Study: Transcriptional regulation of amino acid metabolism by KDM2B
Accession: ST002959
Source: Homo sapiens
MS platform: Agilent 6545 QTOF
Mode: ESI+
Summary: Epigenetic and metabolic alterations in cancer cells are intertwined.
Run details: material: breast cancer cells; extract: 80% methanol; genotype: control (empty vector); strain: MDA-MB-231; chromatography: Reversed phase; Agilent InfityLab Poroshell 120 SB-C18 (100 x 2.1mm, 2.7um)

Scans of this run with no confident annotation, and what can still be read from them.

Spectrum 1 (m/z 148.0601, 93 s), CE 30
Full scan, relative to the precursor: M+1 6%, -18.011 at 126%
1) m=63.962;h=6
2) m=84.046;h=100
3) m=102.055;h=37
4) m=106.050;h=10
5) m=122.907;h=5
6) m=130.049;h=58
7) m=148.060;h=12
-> [M+H]+ of C5H9NO4, probably glutamic acid, NC(CCC(=O)O)C(=O)O. (p = 0.79).
Peak assignments: 148.060: C5H10NO4+ precursor | 130.049: C5H8NO3+ | 106.050: C3H8NO3+ | 102.055: C4H8NO2+ | 84.046: C4H6NO+
Structure candidates for C5H9NO4 [M+H]+, most likely first: glutamic acid, NC(CCC(=O)O)C(=O)O 0.79 | not listed 0.21

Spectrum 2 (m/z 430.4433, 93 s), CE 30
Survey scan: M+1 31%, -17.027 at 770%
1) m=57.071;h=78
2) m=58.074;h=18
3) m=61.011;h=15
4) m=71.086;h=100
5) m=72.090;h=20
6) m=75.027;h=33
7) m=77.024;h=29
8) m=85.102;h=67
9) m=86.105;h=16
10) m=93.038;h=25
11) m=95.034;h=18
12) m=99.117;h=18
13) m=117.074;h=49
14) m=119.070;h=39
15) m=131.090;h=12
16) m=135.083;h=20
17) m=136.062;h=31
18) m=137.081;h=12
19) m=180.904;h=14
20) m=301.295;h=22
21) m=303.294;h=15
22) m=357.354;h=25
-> Fragments with one fitting formula: 137.081 C5H13O4+, 136.062 C5H6N5+, 119.070 C5H11O3+, 99.117 C7H15+, 85.102 C6H13+, 77.024 C2H5O3+, 71.086 C5H11+. Possible markers: 136.062 (protonated adenine). No formula scored well. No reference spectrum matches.

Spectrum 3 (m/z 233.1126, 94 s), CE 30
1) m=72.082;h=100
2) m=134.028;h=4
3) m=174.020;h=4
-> [M+H]+ of C9H16N2O5; probably H-val-asp-oh, CC(C)C(N)C(=O)NC(CC(=O)O)C(=O)O or a near isomer. Class: Carboxylic acids and derivatives. (p = 0.70).
Peak assignments: 72.082: C4H10N+
Structure candidates for C9H16N2O5 [M+H]+, most likely first: H-val-asp-oh, CC(C)C(N)C(=O)NC(CC(=O)O)C(=O)O 0.70 | not listed 0.30

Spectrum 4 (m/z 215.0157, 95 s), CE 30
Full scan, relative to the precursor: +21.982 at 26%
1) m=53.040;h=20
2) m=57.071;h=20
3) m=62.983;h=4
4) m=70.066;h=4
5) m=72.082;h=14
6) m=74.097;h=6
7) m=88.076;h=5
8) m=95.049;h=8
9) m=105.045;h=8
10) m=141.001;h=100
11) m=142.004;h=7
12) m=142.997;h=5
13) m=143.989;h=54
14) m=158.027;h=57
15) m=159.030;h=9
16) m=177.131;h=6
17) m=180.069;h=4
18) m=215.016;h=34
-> Ion formula probably C6H8NaO7+.

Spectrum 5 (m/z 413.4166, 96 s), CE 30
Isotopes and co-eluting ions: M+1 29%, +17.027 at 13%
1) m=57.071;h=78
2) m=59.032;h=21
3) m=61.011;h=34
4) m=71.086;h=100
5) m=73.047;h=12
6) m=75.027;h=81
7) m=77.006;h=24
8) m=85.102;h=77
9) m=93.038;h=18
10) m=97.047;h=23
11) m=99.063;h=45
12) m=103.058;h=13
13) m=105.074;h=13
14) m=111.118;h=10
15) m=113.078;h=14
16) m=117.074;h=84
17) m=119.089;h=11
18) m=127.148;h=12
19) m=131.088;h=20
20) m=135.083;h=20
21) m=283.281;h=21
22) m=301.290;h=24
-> Fragments with one fitting formula: 111.118 C8H15+, 85.102 C6H13+. No formula scored well. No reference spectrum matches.

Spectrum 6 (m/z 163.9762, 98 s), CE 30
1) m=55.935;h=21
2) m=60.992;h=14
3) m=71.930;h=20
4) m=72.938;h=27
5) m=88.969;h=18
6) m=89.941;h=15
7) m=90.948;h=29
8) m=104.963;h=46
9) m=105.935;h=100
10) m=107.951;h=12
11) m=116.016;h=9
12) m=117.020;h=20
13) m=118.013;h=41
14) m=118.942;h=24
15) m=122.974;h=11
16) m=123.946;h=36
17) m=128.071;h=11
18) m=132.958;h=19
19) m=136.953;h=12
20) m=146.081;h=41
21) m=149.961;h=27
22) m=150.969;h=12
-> Likely inorganic or metal-containing ion. (p = 0.80)

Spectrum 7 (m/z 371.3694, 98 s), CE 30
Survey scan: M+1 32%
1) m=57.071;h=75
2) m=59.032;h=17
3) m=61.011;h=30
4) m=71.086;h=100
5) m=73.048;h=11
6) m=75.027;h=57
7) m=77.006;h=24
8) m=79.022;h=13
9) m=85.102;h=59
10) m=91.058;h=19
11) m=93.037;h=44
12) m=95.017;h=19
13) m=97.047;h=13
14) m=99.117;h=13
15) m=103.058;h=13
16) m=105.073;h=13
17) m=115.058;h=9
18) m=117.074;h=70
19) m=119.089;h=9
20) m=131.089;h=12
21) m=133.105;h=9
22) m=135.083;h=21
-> Fragments with one fitting formula: 99.117 C7H15+, 85.102 C6H13+, 71.086 C5H11+. No formula scored well. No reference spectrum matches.

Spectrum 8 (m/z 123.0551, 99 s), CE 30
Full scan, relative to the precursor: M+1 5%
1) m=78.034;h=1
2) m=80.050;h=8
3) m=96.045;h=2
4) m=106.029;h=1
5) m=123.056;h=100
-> [M+H]+ of C6H6N2O, probably Nicotinamide, NC(=O)c1cccnc1. (p = 0.90).
Peak assignments: 123.056: C6H7N2O+ precursor | 106.029: C6H4NO+ | 96.045: C5H6NO+ | 80.050: C5H6N+ | 78.034: C5H4N+
Structure candidates for C6H6N2O [M+H]+, most likely first: Nicotinamide, NC(=O)c1cccnc1 0.90 | not listed 0.10

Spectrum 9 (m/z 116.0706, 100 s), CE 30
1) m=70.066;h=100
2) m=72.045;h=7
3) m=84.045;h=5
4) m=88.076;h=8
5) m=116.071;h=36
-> C5H10NO2+; most likely C5H9NO2 as [M+H]+. No structure assigned. (p = 0.75).
Peak assignments: 116.071: C5H10NO2+ precursor | 88.076: C4H10NO+ | 84.045: C4H6NO+ | 72.045: C3H6NO+ | 70.066: C4H8N+

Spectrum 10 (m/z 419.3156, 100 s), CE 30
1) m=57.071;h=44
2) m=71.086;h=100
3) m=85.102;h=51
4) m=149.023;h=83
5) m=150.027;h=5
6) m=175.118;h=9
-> Fragments with one fitting formula: 85.102 C6H13+, 71.086 C5H11+. No formula scored well. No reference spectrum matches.

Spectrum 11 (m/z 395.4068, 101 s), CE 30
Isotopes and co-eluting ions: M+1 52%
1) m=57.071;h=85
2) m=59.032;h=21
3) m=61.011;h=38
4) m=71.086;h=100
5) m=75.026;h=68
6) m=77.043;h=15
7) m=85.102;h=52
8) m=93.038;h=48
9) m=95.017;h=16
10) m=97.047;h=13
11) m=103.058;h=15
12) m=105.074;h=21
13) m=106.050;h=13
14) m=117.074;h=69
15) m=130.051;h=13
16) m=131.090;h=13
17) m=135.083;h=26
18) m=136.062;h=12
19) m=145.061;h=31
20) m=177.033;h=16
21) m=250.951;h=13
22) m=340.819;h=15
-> Fragments with one fitting formula: 145.061 C5H9N2O3+, 136.062 C5H6N5+, 106.050 C3H8NO3+, 85.102 C6H13+. No formula scored well. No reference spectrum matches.

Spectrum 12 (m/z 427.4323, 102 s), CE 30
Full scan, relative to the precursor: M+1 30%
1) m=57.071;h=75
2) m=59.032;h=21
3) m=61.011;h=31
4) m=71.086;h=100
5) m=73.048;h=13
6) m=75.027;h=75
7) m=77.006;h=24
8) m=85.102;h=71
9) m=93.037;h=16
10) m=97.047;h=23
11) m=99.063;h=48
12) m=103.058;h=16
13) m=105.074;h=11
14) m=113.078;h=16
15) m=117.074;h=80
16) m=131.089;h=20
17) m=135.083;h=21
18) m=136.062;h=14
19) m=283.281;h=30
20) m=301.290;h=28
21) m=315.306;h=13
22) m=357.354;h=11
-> Fragments with one fitting formula: 136.062 C5H6N5+, 85.102 C6H13+, 71.086 C5H11+. No formula scored well. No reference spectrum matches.

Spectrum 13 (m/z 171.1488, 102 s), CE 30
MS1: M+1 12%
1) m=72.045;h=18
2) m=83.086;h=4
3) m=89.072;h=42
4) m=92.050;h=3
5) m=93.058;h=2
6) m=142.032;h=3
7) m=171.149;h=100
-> [M+H]+ of C9H18N2O; best candidate, uncertain: 3-Cyclohexyl-1,1-dimethylurea, CN(C)C(=O)NC1CCCCC1. (p = 0.65).
Peak assignments: 171.149: C9H19N2O+ precursor | 92.050: C6H6N+ | 89.072: C3H9N2O+ | 83.086: C6H11+ | 72.045: C3H6NO+
Structure candidates for C9H18N2O [M+H]+, most likely first: 3-Cyclohexyl-1,1-dimethylurea, CN(C)C(=O)NC1CCCCC1 0.65 | not listed 0.35

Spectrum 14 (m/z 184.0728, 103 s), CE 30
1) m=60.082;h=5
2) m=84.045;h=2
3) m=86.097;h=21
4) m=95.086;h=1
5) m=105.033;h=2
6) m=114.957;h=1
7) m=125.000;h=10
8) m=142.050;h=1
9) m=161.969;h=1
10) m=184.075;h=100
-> Ion formula C5H15NO4P+; adduct and structure open. This scan alone may not settle the call. (p = 0.98).
Peak assignments: 184.075: C5H15NO4P+ precursor | 125.000: C2H6O4P+ | 86.097: C5H12N+ | 84.045: C4H6NO+ | 60.082: C3H10N+

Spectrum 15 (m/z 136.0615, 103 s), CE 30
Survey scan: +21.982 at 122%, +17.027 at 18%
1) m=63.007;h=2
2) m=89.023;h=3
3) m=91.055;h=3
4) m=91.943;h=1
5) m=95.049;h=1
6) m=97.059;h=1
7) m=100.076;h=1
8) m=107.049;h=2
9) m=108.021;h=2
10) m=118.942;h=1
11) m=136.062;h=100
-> Ion formula C5H6N5+; adduct and structure open.
